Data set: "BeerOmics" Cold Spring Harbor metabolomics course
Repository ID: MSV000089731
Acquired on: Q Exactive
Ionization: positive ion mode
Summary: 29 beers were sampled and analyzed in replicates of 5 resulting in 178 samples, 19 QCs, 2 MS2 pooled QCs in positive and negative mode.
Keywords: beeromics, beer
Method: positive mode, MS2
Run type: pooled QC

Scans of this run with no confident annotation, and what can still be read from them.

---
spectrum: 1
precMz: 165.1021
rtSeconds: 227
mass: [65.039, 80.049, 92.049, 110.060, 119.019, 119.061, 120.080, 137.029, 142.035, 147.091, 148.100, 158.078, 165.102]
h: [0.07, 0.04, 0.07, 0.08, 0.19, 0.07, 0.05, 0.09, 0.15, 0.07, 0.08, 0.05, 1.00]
annotation: ["C5H5+ (loss of C4H8N2O)", "C5H6N+ (loss of C4H7NO)", "C6H6N+ (loss of C3H7NO)", "C6H8NO+ (loss of C3H5N)", null, "C7H7N2+ (loss of C2H6O)", "C8H10N+ (loss of CH3NO)", null, null, "C9H11N2+ (loss of H2O)", "C9H12N2+•", null, "precursor"]
Result: Likely formula C9H12N2O ([M+H]+, ion C9H13N2O+).
Structure candidates, most likely first: (NE)-N-[[4-(dimethylamino)phenyl]methylidene]hydroxylamine, CN(C)c1ccc(C=NO)cc1 as [M+H]+, p=0.08 | CCC[n+]1cccc(C=NO)c1 as [M]+, p=0.05 | CCC[n+]1ccc(C=NO)cc1 as [M]+, p=0.03 | not listed, p=0.84

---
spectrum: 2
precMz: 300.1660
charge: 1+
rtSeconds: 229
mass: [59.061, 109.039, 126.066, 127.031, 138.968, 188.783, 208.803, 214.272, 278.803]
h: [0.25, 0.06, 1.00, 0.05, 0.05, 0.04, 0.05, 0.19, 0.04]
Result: Small ions: 126.066 C5H8N3O+, 109.039 C5H5N2O+, 59.061 C2H7N2+. Candidate ion formulas, none certain: C12H22N5O4+, score 0.38. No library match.

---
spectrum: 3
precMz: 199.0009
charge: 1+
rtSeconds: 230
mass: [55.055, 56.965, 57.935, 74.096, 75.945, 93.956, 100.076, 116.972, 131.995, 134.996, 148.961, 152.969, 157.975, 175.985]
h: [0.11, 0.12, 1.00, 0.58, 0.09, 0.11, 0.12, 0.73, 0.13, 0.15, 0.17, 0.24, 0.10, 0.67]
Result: Likely inorganic or metal-containing ion.

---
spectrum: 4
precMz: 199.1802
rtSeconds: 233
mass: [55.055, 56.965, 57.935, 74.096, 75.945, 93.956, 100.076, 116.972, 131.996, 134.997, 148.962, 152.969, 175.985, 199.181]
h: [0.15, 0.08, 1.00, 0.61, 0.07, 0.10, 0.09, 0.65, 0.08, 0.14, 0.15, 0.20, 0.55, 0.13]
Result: Best ion formula, uncertain: C11H23N2O+. This spectrum alone may not be enough to confirm it. Much of the strong signal is not assigned to this ion.

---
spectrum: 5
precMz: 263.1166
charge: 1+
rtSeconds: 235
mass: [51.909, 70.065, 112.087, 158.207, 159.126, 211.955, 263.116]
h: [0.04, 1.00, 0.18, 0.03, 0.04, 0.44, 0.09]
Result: Small ions: 112.087 C5H10N3+, 70.065 C4H8N+. No formula scored well. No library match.

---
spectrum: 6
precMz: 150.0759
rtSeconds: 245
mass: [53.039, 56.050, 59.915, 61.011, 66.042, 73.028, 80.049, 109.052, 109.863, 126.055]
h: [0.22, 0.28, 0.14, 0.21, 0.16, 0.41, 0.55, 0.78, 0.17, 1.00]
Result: Small ions: 73.028 C3H5O2+, 56.050 C3H6N+. No formula scored well. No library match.

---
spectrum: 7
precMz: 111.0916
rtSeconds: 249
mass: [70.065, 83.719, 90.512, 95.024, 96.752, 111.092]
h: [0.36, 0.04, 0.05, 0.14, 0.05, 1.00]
annotation: ["C4H8N+ (loss of C2H3N)", null, null, null, null, "precursor"]
Result: Composition C6H11N2+; not identified further.

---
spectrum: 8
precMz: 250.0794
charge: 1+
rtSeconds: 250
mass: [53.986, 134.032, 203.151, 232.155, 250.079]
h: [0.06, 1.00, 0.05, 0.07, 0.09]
annotation: [null, "C4H5N3NaO+ (loss of C5H8O3)", null, null, "precursor"]
Result: Likely formula C9H13N3O4 ([M+Na]+, ion C9H13N3NaO4+).
Structure candidates for C9H13N3O4 [M+Na]+, most likely first: Deoxycytidine, N=c1ccn(C2CC(O)C(CO)O2)c(O)n1, p=0.27 | not listed, p=0.73

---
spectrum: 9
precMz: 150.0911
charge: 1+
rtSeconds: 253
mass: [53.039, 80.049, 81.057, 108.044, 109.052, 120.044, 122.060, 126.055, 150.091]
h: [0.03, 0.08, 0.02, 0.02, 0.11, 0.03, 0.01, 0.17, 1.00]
annotation: ["C4H5+ (loss of C5H7NO)", "C5H6N+ (loss of C4H6O)", null, "C6H6NO+ (loss of C3H6)", "C6H7NO+•", "C7H6NO+ (loss of C2H6)", "C7H8NO+ (loss of C2H4)", null, "precursor"]
Result: Composition C9H12NO+; not identified further.

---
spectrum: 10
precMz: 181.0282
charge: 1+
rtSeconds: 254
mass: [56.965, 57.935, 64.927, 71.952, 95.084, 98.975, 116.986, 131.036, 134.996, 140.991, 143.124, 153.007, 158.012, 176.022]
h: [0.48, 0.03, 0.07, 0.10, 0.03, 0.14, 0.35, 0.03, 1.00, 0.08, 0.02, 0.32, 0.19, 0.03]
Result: Probably not a sample metabolite as such: calcium adduct ion, CaC6H9N2O2+.

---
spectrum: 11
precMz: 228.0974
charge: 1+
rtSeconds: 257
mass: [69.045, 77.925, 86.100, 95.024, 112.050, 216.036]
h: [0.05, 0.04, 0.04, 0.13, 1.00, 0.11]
annotation: ["C3H5N2+ (loss of C6H9NO4)", null, null, "C4H3N2O+ (loss of C5H11NO3)", "C4H6N3O+ (loss of C5H8O3)", null]
Result: Tentatively Deoxycytidine, N=c1ccn(C2CC(O)C(CO)O2)c(O)n1 (C9H13N3O4, [M+H]+).
Structure candidates for C9H13N3O4 [M+H]+, most likely first: Deoxycytidine, N=c1ccn(C2CC(O)C(CO)O2)c(O)n1, p=0.50 | CC1OC(n2ccc(N)nc2=O)C(O)C1O, p=0.03 | not listed, p=0.47

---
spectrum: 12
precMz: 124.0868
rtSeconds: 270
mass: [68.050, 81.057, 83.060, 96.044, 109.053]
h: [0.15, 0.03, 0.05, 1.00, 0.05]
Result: Likely formula C6H9N3 ([M+H]+, ion C6H10N3+).

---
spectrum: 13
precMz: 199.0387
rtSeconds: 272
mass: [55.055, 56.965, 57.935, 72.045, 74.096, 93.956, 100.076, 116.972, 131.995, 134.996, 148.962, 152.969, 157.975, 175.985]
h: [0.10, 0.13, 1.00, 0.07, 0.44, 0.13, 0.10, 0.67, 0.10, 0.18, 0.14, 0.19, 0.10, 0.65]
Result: Likely inorganic or metal-containing ion.

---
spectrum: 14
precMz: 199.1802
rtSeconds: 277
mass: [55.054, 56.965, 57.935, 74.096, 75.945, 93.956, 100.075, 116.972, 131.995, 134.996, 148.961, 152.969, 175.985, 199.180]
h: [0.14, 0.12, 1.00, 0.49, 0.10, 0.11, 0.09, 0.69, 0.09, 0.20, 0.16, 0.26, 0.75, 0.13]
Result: Best ion formula, uncertain: C11H23N2O+. This spectrum alone may not be enough to confirm it. Much of the strong signal is not assigned to this ion.

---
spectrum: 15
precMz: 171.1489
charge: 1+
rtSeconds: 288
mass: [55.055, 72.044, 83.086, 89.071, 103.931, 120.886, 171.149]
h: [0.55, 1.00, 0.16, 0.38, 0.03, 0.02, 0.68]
annotation: ["C4H7+ (loss of C5H12N2O)", "C3H6NO+ (loss of C6H13N)", "C6H11+ (loss of C3H8N2O)", "C3H9N2O+ (loss of C6H10)", null, null, "precursor"]
Result: [M+H]+ of C9H18N2O, probably 3-Cyclohexyl-1,1-dimethylurea, CN(C)C(=O)NC1CCCCC1.
Structure candidates for C9H18N2O [M+H]+, most likely first: 3-Cyclohexyl-1,1-dimethylurea, CN(C)C(=O)NC1CCCCC1, p=0.71 | not listed, p=0.29
